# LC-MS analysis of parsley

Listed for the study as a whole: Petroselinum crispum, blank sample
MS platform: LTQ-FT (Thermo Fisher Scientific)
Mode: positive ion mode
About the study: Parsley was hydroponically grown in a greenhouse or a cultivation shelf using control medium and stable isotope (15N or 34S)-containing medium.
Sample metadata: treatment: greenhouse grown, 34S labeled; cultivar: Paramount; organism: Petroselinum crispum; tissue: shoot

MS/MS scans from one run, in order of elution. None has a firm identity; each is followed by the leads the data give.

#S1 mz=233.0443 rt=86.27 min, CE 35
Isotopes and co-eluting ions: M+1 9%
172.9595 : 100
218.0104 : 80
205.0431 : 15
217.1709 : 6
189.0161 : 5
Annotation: Ion formula C12H9O5+; adduct and structure open. This scan alone may not settle the call. Some main peaks are unassigned, so the spectrum may be mixed.

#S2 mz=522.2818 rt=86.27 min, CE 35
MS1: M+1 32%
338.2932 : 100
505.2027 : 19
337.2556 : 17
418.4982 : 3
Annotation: Ion formula probably C24H45NO9P+. This scan alone may not settle the call.

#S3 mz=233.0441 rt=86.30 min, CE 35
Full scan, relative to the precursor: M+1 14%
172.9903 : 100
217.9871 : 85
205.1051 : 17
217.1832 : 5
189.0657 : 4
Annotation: Ion formula C12H9O5+; adduct and structure open. This scan alone may not settle the call. Some main peaks are unassigned, so the spectrum may be mixed.

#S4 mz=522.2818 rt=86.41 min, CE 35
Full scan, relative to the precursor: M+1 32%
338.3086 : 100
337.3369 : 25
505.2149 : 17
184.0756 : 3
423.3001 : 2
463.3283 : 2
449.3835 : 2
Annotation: Ion formula probably C24H45NO9P+. Likely class: Glycerophospholipids. This scan alone may not settle the call.

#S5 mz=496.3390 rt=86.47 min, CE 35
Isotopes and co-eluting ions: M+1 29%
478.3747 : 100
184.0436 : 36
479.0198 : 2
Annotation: Ion formula probably C24H51NO7P+. Some main peaks are unassigned, so the spectrum may be mixed.

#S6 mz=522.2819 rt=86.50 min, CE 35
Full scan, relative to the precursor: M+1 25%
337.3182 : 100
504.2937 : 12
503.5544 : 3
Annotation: Ion formula probably C24H45NO9P+. This scan alone may not settle the call.

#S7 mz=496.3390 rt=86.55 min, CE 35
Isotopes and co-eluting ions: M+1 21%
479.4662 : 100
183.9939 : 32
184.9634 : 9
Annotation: Ion formula probably C24H51NO7P+. Some main peaks are unassigned, so the spectrum may be mixed.

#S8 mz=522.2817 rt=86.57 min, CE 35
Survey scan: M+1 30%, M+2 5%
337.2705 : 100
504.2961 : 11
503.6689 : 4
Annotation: Ion formula probably C24H45NO9P+. This scan alone may not settle the call.

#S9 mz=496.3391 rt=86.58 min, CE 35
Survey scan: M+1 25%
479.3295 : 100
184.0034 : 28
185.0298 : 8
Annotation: Ion formula probably C24H51NO7P+. Some main peaks are unassigned, so the spectrum may be mixed.

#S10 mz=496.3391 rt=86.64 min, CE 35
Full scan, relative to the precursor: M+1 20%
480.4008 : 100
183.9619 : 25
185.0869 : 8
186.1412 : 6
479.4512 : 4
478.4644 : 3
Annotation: Ion formula probably C24H51NO7P+. Some main peaks are unassigned, so the spectrum may be mixed.

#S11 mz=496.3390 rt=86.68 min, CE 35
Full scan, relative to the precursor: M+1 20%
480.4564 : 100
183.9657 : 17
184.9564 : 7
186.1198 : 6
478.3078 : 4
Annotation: Ion formula C24H51NO7P+; adduct and structure open. This scan alone may not settle the call. Some main peaks are unassigned, so the spectrum may be mixed.

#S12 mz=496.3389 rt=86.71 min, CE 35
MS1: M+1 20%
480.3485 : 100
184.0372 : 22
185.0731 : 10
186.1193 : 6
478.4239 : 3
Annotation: Ion formula probably C24H51NO7P+.

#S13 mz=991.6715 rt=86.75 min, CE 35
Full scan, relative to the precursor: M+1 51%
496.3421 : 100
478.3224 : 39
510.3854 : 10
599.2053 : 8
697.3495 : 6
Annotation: A weak lead: LPC 16:0, C24H50NO7P, [2M+H]+. Another ion of the same compound would help confirm this.

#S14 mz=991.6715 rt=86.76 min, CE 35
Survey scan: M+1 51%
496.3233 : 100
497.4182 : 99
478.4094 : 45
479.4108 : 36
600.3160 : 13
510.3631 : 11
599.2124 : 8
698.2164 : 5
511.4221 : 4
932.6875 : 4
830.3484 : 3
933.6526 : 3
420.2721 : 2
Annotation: Ion formula probably C48H101N2O14P2+. Another ion of the same compound would help confirm this.
Peak formulas, by exact mass: 497.4182 C30H57O5+; 478.4094 C26H56NO6+

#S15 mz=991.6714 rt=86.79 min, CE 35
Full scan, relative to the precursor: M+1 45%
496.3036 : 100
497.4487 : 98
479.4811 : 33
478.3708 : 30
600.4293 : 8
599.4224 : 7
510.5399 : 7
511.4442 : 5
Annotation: Ion formula probably C48H101N2O14P2+. Another ion of the same compound would help confirm this.
Peak formulas, by exact mass: 600.4293 C29H62NO11+; 599.4224 C30H65O7P2+; 479.4811 C32H63O2+

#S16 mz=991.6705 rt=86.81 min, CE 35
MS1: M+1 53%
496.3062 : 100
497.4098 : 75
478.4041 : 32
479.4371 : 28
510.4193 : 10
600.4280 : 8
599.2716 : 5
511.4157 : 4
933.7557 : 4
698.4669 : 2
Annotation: Likely the lipid LPC 16:0 (C24H50NO7P, [2M+H]+). Another ion of the same compound would help confirm this.
Peak formulas, by exact mass: 599.2716 C21H49N2O13P2+; 510.4193 C27H62NO3P2+; 496.3062 C30H42NO5+

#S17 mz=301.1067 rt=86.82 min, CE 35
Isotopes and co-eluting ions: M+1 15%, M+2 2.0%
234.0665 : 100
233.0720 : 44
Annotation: Ion formula probably C17H17O5+. Another ion of the same compound would help confirm this.
Peak formulas, by exact mass: 234.0665 C16H10O2+•

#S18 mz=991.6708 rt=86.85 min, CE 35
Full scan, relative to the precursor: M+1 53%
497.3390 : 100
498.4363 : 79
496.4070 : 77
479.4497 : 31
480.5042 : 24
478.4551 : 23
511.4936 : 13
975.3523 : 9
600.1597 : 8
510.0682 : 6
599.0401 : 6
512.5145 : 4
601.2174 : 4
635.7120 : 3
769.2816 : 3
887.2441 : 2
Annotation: A weak lead: LPC 16:0, C24H50NO7P, [2M+H]+. Another ion of the same compound would help confirm this.

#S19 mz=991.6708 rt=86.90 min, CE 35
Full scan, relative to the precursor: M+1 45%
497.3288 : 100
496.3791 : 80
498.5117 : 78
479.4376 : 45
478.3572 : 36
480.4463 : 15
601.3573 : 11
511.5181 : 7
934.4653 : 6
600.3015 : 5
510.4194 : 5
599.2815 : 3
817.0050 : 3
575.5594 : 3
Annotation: Likely the lipid LPC 16:0 (C24H50NO7P, [2M+H]+). Another ion of the same compound would help confirm this.
Peak formulas, by exact mass: 511.5181 C32H67N2O2+; 510.4194 C27H62NO3P2+; 496.3791 C32H50NO3+; 478.3572 C25H54NO3P2+

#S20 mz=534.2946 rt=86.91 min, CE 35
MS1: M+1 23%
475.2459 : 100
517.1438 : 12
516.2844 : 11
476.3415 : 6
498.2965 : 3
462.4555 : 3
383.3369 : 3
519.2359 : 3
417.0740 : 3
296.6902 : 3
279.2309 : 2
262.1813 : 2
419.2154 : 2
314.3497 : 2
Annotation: A weak lead: LPC 16:0, C24H50NO7P, [M+K]+. Another ion of the same compound would help confirm this.
Peak formulas, by exact mass: 516.2844 C24H48KNO6P+ (loss of H2O)

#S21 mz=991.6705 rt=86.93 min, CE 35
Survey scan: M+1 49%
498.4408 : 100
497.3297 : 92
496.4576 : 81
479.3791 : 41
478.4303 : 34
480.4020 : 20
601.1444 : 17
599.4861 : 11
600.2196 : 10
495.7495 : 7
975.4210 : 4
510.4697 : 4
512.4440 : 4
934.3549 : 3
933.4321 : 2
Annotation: Likely the lipid LPC 16:0 (C24H50NO7P, [2M+H]+). Another ion of the same compound would help confirm this.
Peak formulas, by exact mass: 599.4861 C35H67O7+

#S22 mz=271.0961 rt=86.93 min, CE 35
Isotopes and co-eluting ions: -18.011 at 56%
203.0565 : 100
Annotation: Ion formula C16H15O4+; adduct and structure open. This scan alone may not settle the call. Some main peaks are unassigned, so the spectrum may be mixed.

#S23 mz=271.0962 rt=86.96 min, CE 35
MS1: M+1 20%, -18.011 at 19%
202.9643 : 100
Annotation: Ion formula C16H15O4+; adduct and structure open. This scan alone may not settle the call. Some main peaks are unassigned, so the spectrum may be mixed.

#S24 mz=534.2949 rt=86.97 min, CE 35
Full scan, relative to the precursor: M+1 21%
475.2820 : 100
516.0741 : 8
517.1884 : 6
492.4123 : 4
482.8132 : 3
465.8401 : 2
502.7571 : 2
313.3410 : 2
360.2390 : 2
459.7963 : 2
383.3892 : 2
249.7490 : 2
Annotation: Ion formula probably C24H50KNO7P+. Another ion of the same compound would help confirm this.

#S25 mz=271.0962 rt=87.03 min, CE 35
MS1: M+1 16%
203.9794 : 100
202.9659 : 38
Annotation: Ion formula C16H15O4+; adduct and structure open. This scan alone may not settle the call. Some main peaks are unassigned, so the spectrum may be mixed.
